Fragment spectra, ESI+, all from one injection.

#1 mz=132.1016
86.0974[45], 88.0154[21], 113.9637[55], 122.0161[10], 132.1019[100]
Ion C6H14NO2+, likely [M+H]+ of C6H13NO2; structure open. Elutes at 5.2 min.

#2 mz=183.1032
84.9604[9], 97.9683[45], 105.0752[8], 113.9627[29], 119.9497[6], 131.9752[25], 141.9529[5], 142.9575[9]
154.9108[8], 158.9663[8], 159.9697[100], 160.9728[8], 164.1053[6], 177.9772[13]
Likely inorganic or metal-containing ion. Confidence 0.80. Elutes at 5.4 min.

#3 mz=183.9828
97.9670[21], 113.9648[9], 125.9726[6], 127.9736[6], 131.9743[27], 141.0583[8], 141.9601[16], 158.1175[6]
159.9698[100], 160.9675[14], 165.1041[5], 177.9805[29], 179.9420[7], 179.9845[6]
Likely inorganic or metal-containing ion. Confidence 0.80. Elutes at 5.5 min.

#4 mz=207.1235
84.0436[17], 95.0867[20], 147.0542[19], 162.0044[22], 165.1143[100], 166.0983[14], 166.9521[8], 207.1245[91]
Ion C10H15N4O+, likely [M+H]+ of C10H14N4O; structure open. Elutes at 6.4 min.

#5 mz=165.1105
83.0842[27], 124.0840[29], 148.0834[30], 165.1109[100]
Ion C6H14N4Na+, likely [M+Na]+ of C6H14N4; structure open. Confidence 0.85. Elutes at 6.8 min.
Peaks: 165.1109 C6H14N4Na+ precursor; 148.0834 C6H11N3Na+ (NH3 lost); 124.0840 C4H11N3Na+ (C2H3N lost)

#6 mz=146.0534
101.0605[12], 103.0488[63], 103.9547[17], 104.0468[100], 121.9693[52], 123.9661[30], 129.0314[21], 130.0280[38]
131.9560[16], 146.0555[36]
Neutral losses: HNCO to 103.0488. Low-mass fragments fit 103.0488 C3H7N2O2+. Formula: undetermined. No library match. Elutes at 7.3 min.

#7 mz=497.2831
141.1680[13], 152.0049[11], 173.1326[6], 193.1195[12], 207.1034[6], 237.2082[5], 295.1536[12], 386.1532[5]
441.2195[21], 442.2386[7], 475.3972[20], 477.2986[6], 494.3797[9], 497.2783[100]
Neutral losses: C4H8 to 441.2195. Low-mass fragments fit 173.1326 C13H17+. Formula: undetermined. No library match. Elutes at 7.4 min.

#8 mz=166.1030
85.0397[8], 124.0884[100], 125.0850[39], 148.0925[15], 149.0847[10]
Neutral losses: H2O to 148.0925. Formula: undetermined. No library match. Elutes at 7.4 min.

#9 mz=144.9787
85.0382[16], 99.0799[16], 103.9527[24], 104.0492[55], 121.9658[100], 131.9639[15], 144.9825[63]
Likely inorganic or metal-containing ion. Confidence 0.80. Elutes at 7.6 min.

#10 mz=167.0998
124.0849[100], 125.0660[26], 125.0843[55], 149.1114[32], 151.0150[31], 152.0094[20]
Best ion formula, uncertain: C8H12N3O+. What was isolated is the M+1 isotope of that ion. Elutes at 7.8 min.

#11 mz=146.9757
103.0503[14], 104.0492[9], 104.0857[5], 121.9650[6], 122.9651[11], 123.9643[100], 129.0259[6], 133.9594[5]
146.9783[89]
Likely inorganic or metal-containing ion. Confidence 0.80. Elutes at 7.9 min.

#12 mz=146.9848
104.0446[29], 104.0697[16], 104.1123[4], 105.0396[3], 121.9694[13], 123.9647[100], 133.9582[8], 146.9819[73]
Likely inorganic or metal-containing ion. Confidence 0.80. Elutes at 8.1 min.

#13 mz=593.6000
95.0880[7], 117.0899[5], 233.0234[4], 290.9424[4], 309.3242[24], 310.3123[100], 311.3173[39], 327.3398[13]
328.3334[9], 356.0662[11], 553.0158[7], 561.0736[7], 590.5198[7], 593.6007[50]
Best ion formula, uncertain: C38H77N2O2+. The call may need more than this one scan. Confidence 0.59. Elutes at 8.2 min.
Peaks: 593.6007 C38H77N2O2+ precursor; 310.3123 C20H40NO+; 309.3242 C20H41N2+; 117.0899 C6H13O2+
Structure candidates for C38H76N2O2 [M+H]+, most likely first: CCCCCCCCCCCCCCCCCC(=O)NCCNC(=O)CCCCCCCCCCCCCCCCC, p=0.39; none of these, p=0.61

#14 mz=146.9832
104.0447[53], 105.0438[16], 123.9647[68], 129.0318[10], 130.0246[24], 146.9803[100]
Likely inorganic or metal-containing ion. A better scan would help confirm this. Confidence 0.74. Elutes at 8.2 min.

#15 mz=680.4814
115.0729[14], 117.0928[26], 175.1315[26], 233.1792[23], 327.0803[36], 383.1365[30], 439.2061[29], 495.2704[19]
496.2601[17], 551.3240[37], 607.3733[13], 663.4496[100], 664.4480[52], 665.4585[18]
Best ion formula, uncertain: C42H67NO4P+. Class: Organic phosphoric acids and derivatives. A better scan would help confirm this. Confidence 0.83. Elutes at 8.4 min.
Peaks: 665.4585 C41H64NO4P+•; 664.4480 C41H63NO4P+ (CH4 lost); 663.4496 C42H64O4P+ (NH3 lost); 551.3240 C34H48O4P+; 496.2601 C29H39NO4P+; 439.2061 C26H32O4P+

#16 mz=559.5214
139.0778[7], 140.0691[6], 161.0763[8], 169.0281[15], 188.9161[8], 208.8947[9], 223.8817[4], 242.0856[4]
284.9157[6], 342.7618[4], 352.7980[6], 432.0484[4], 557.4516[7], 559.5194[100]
Best ion formula, uncertain: C34H68N2NaO2+. This ion alone may not settle the call. Elutes at 8.5 min.

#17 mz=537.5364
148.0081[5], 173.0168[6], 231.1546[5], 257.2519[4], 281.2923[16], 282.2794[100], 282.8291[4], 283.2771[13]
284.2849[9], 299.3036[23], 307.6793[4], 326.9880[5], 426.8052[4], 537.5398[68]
Ranked ion formulas (unconfirmed): C34H69N2O2+ (33% of fragment height). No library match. Elutes at 8.5 min.

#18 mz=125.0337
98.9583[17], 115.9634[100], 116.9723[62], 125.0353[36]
Best ion formula, uncertain: C5H5N2O2+. Elutes at 8.7 min.

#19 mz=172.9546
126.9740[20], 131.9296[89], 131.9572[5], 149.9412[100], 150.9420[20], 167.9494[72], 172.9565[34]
Likely inorganic or metal-containing ion. Confidence 0.80. Elutes at 8.8 min.

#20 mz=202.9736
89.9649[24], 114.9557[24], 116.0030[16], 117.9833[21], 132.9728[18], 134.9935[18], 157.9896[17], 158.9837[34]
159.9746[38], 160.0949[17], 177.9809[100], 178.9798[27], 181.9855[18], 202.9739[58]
Neutral losses: CO2 to 158.9837. Formula: undetermined. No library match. Elutes at 8.9 min.

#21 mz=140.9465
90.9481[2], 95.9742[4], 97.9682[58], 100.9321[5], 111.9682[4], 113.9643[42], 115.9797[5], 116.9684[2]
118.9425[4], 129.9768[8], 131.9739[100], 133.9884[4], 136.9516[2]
Likely inorganic or metal-containing ion. Confidence 0.80. Elutes at 8.9 min.

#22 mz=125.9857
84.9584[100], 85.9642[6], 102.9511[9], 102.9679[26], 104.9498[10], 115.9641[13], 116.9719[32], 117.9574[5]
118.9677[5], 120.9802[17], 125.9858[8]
Likely inorganic or metal-containing ion. Confidence 0.80. Elutes at 9.0 min.

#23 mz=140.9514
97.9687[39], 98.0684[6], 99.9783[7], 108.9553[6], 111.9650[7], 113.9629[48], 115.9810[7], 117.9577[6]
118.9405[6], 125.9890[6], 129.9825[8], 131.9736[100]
Likely inorganic or metal-containing ion. Confidence 0.80. Elutes at 9.0 min.

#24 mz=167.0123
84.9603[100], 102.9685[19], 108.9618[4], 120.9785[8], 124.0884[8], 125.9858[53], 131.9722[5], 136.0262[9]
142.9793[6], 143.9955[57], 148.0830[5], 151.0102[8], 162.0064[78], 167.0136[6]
Likely inorganic or metal-containing ion. Confidence 0.80. Elutes at 9.0 min.

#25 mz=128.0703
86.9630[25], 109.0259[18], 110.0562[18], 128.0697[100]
Ion formula C6H10NO2+; adduct and structure open. Elutes at 9.5 min.

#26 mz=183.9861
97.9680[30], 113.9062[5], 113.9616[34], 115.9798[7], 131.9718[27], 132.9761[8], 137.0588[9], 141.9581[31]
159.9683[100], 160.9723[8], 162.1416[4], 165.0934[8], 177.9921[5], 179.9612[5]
Likely inorganic or metal-containing ion. Confidence 0.80. Elutes at 9.5 min.

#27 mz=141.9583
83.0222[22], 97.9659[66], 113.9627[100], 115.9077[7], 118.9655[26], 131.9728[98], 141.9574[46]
Likely inorganic or metal-containing ion. Confidence 0.80. Elutes at 9.7 min.

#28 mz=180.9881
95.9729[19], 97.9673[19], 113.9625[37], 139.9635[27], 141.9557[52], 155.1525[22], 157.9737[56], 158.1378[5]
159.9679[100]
Likely inorganic or metal-containing ion. Confidence 0.80. Elutes at 9.8 min.

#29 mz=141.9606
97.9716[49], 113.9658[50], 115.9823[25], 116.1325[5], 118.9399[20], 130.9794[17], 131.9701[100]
Likely inorganic or metal-containing ion. Confidence 0.80. Elutes at 9.8 min.

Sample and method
Mass spectrometer: maXis
Run type: blank
Title: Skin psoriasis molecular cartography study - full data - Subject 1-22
